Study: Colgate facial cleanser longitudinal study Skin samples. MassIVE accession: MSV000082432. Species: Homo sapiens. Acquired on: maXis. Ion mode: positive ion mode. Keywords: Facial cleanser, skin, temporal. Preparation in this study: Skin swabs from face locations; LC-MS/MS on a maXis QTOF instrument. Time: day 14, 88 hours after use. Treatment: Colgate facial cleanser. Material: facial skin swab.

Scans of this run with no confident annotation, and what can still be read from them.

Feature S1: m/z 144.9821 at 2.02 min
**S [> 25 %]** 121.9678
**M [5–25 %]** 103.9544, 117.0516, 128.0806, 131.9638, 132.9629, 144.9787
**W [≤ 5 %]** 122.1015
Best ion formula, uncertain: C5H2N2NaS+. A better scan would help confirm this. Some main peaks are unassigned, so the spectrum may be mixed.

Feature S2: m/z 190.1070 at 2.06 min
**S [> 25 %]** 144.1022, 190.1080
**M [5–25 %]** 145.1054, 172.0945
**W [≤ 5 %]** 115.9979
Composition C8H16NO4+; not identified further. Class: Carboxylic acids and derivatives. A better scan would help confirm this.
Assigned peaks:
  144.1022 C7H14NO2+
  190.1080 C8H16NO4+ precursor

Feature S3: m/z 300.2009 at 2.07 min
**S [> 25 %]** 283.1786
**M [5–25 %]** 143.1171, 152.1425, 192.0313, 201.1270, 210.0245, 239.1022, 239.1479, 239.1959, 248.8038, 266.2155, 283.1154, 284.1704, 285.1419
Composition C12H30NO7+; not identified further. A better scan would help confirm this.

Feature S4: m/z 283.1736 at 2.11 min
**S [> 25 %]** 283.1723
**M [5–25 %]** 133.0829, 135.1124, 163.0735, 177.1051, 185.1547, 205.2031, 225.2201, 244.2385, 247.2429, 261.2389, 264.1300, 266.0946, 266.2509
Best ion formula, uncertain: C12H27O7+. A better scan would help confirm this.

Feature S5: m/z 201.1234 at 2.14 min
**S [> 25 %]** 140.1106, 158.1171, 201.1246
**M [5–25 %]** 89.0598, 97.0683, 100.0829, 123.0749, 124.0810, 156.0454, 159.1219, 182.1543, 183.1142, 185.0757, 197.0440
Composition C9H17N2O3+; not identified further. A better scan would help confirm this.
Assigned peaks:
  89.0598 C4H9O2+
  123.0749 C3H11N2O3+
  158.1171 C8H16NO2+
  201.1246 C9H17N2O3+ precursor

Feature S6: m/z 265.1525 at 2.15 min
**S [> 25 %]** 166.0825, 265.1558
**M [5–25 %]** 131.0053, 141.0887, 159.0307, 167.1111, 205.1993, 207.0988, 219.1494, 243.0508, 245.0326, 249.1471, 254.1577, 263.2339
Best ion formula, uncertain: C14H21N2O3+. A better scan would help confirm this.

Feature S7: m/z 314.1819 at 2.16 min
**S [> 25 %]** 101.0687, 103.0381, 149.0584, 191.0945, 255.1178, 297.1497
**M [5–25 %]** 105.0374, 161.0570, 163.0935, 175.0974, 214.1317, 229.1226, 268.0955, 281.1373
Composition C12H28NO8+; not identified further. A better scan would help confirm this. Some main peaks are unassigned, so the spectrum may be mixed.

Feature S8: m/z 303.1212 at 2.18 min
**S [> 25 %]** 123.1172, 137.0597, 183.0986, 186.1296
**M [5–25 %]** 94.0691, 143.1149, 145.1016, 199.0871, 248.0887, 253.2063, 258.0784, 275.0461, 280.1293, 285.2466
Composition C17H19O5+; not identified further. A better scan would help confirm this.
